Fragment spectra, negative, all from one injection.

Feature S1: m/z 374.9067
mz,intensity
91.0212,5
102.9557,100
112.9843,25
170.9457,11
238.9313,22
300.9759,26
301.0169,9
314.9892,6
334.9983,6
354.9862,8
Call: Reads as salt cluster ion (C5H5O10ClNa5-). This scan alone may not settle the call. Retention time: 456 s. Energy setting: 40.

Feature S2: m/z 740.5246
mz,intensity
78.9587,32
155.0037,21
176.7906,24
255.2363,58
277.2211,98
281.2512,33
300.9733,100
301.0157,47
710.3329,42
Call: Best ion formula, uncertain: C41H75NO8P-. Some main peaks are unassigned, so the spectrum may be mixed. Retention time: 456 s. Energy setting: 40.

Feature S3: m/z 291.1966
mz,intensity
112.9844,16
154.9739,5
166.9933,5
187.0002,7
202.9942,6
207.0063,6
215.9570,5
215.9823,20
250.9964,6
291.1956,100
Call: Best ion formula, uncertain: C18H27O3-. This scan alone may not settle the call. Retention time: 459 s. Energy setting: 40.

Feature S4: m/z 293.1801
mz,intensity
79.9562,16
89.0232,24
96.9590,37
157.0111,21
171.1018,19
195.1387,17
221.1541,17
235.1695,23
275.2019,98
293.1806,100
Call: Formula: undetermined. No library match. The spectrum may be mixed. Retention time: 460 s. Energy setting: 40.

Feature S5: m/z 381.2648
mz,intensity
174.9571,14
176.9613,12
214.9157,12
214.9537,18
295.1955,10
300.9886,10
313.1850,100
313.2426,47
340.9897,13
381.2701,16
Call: Best ion formula, uncertain: C22H37O5-. This scan alone may not settle the call. Some main peaks are unassigned, so the spectrum may be mixed. The spectrum may be mixed. Retention time: 458 s. Energy setting: 40.

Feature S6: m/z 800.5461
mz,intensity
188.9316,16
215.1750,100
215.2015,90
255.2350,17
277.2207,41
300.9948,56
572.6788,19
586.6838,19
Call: Best ion formula, uncertain: C43H79NO10P-. Some main peaks are unassigned, so the spectrum may be mixed. Retention time: 460 s. Energy setting: 40.

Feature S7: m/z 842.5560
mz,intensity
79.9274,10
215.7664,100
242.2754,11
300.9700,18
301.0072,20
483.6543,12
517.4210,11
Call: Best ion formula, uncertain: C45H81NO11P-. Some main peaks are unassigned, so the spectrum may be mixed. Retention time: 457 s. Energy setting: 40.

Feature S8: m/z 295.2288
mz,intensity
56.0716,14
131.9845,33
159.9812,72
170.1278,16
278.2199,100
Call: Best ion formula, uncertain: C18H31O3-. Another ion of the same compound would help confirm this. Some main peaks are unassigned, so the spectrum may be mixed. Retention time: 455 s. Energy setting: 40.

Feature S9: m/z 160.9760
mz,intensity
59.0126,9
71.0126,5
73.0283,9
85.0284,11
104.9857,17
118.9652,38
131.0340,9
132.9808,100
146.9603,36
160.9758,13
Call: Neutral losses: CO to 132.9808, C2H2O to 118.9652. Formula: undetermined. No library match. Retention time: 460 s. Energy setting: 40.

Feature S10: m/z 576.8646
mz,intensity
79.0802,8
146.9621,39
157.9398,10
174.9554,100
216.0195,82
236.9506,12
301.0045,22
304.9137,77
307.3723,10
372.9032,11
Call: Reads as inorganic or metal-containing ion. Retention time: 460 s. Energy setting: 40.

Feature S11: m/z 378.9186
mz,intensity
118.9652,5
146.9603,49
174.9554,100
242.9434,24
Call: Reads as inorganic or metal-containing ion. Retention time: 460 s. Energy setting: 40.

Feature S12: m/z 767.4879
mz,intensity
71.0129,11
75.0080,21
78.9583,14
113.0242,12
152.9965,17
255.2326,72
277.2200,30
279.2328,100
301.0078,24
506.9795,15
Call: Best ion formula, uncertain: C42H72O10P-. The spectrum may be mixed. Retention time: 454 s. Energy setting: 40.

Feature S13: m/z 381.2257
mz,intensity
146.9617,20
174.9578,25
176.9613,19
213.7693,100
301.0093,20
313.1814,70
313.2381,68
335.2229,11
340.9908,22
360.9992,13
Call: Best ion formula, uncertain: C19H34NaO6-. Another ion of the same compound would help confirm this. The spectrum may be mixed. Retention time: 457 s. Energy setting: 40.

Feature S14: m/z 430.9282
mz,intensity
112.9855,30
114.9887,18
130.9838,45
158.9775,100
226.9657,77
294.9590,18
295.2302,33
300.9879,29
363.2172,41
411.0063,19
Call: Reads as inorganic or metal-containing ion. The spectrum may be mixed. Retention time: 457 s. Energy setting: 40.

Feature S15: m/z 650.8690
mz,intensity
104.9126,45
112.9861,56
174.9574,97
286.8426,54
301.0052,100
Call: Reads as inorganic or metal-containing ion. Retention time: 459 s. Energy setting: 40.

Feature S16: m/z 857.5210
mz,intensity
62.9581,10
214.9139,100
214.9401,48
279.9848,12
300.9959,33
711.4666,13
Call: Composition C45H78O13P-; not identified further. This scan alone may not settle the call. Retention time: 457 s. Energy setting: 40.

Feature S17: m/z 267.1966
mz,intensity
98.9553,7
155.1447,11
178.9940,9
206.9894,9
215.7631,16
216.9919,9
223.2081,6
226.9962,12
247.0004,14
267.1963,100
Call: Best ion formula, uncertain: C16H27O3-. This scan alone may not settle the call. Retention time: 458 s. Energy setting: 40.

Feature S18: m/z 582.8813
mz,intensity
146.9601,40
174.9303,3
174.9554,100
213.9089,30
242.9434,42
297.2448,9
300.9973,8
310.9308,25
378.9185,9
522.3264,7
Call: Reads as inorganic or metal-containing ion. Retention time: 455 s. Energy setting: 40.

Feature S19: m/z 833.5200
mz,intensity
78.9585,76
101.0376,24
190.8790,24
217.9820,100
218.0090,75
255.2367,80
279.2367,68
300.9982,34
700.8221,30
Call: Tentatively the lipid PI 34:2 (C43H79O13P, [M-H]-). Retention time: 460 s. Energy setting: 40.

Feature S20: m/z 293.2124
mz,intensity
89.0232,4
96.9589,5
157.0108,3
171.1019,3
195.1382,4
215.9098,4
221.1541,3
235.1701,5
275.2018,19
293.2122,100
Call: Formula: undetermined. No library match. Retention time: 459 s. Energy setting: 40.

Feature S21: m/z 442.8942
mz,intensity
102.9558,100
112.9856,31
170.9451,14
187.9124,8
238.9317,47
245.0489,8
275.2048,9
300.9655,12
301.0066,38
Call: Reads as inorganic or metal-containing ion. Retention time: 455 s. Energy setting: 40.

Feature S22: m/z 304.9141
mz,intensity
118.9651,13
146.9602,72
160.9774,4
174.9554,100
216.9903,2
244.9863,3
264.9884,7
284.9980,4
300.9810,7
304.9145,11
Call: Reads as inorganic or metal-containing ion. Retention time: 455 s. Energy setting: 40.

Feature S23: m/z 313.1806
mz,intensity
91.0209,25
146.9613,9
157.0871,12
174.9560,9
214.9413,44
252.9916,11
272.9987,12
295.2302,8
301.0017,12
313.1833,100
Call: Formula: undetermined. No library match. The spectrum may be mixed. Retention time: 457 s. Energy setting: 40.

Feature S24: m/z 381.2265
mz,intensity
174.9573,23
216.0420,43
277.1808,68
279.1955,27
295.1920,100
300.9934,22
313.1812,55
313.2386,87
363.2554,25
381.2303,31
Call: Best ion formula, uncertain: C19H34NaO6-. Another ion of the same compound would help confirm this. The spectrum may be mixed. Retention time: 461 s. Energy setting: 40.

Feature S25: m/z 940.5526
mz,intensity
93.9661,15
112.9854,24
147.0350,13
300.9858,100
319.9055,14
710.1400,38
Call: Best ion formula, uncertain: C47H82F3NO12P-. Another ion of the same compound would help confirm this. Retention time: 456 s. Energy setting: 40.
Peak assignments: 112.9854 = C2F3O2-

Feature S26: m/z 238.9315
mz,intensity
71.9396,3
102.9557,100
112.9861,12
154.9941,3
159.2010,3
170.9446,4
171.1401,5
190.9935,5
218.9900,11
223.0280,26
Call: Reads as salt cluster ion (C3H3O6ClNa3-). Retention time: 459 s. Energy setting: 40.

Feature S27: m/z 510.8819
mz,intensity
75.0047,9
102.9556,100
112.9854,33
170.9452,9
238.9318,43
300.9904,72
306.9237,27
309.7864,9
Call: Reads as inorganic or metal-containing ion. Retention time: 456 s. Energy setting: 40.

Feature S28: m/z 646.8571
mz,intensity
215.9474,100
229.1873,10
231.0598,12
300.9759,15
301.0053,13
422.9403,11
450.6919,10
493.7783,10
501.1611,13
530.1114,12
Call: Reads as inorganic or metal-containing ion. Retention time: 457 s. Energy setting: 40.

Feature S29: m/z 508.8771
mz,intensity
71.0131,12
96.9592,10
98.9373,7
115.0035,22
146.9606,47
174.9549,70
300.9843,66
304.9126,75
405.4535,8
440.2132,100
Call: Reads as inorganic or metal-containing ion. This scan alone may not settle the call. The spectrum may be mixed. Retention time: 456 s. Energy setting: 40.

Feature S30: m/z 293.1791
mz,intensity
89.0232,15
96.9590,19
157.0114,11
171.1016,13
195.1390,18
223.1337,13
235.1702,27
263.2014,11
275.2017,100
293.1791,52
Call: Best ion formula, uncertain: C14H29O4S-. This spectrum alone may not be enough to confirm it. The spectrum may be mixed. Retention time: 458 s. Energy setting: 40.

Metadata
Organism: Triticum aestivum
Mass spectrometer: Thermo Q Exactive HF-X Orbitrap
Run details: extract: 80% methanol; method: negative polarity, C18; strain: Zhoumai 22; material: grain; sample source: wheat grains; chromatography: Reversed phase; Thermo Hypersil GOLD C18 (100 x 2.1mm, 1.9um)
Study: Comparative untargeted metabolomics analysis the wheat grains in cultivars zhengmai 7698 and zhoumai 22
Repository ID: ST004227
